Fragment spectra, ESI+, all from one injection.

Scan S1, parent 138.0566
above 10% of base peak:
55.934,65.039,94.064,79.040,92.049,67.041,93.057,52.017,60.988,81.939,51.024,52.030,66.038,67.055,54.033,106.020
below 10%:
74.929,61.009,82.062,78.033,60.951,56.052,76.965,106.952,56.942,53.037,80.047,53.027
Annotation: By mass alone: 67.055 C5H7+, 65.039 C5H5+, 51.024 C4H3+. tR 6.8 min.

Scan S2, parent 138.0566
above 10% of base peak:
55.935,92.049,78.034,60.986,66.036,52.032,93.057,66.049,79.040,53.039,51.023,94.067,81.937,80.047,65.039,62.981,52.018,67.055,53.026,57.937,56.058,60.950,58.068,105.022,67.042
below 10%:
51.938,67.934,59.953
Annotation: Mass differences fit CO2 to 94.067. By mass alone: 92.049 C6H6N+, 78.034 C5H4N+, 65.039 C5H5+, 53.039 C4H5+, 51.023 C4H3+. tR 6.8 min.

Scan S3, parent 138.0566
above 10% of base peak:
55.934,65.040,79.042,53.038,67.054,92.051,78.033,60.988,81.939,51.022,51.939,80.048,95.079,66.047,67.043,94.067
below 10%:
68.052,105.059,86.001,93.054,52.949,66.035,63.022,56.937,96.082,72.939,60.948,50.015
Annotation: Mass differences fit CO2 to 94.067, CH2O2 to 92.051. By mass alone: 65.040 C5H5+, 53.038 C4H5+. tR 6.8 min.

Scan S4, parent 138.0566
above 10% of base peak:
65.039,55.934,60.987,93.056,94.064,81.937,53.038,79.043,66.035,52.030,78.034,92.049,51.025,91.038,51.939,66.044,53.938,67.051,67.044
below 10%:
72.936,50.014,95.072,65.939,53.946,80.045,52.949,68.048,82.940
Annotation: By mass alone: 78.034 C5H4N+, 66.035 C4H4N+, 65.039 C5H5+. tR 6.8 min.

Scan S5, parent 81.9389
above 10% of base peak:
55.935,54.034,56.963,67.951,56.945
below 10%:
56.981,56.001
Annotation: Reads as inorganic or metal-containing ion. Confidence 0.80. tR 6.7 min.

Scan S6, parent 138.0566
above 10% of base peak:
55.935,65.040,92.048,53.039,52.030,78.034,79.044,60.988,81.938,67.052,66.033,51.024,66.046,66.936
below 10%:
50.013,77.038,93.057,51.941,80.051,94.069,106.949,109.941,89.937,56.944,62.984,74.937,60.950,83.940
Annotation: By mass alone: 80.051 C5H6N+, 78.034 C5H4N+, 65.040 C5H5+, 53.039 C4H5+, 51.024 C4H3+. tR 6.8 min.

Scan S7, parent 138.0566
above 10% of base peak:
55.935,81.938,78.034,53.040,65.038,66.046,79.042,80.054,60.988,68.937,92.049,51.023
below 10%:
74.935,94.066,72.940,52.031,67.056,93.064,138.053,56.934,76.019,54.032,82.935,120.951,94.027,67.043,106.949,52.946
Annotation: By mass alone: 94.066 C6H8N+, 78.034 C5H4N+, 65.038 C5H5+, 53.040 C4H5+, 51.023 C4H3+. tR 6.7 min.

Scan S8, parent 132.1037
above 10% of base peak:
58.065 [C3H8N+ (C3H6O2 lost)],56.942,59.070
below 10%:
89.042,63.024 [C5H3+ (CH11NO2 lost)],78.045,55.932,100.934,60.071,63.998,72.938
Annotation: C6H14NO2+; most likely C6H13NO2 as [M+H]+. No structure assigned. Confidence 0.81. tR 6.8 min.

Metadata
Study organism: Marine sponges, algae and tunicates
Study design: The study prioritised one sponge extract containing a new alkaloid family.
Material: marine sponge n-BuOH extract
Method: UPLC-QTOF MS/MS, Agilent 6545
Extract: n-BuOH partition of EtOH extract
Data set: Marine Specimens Lab
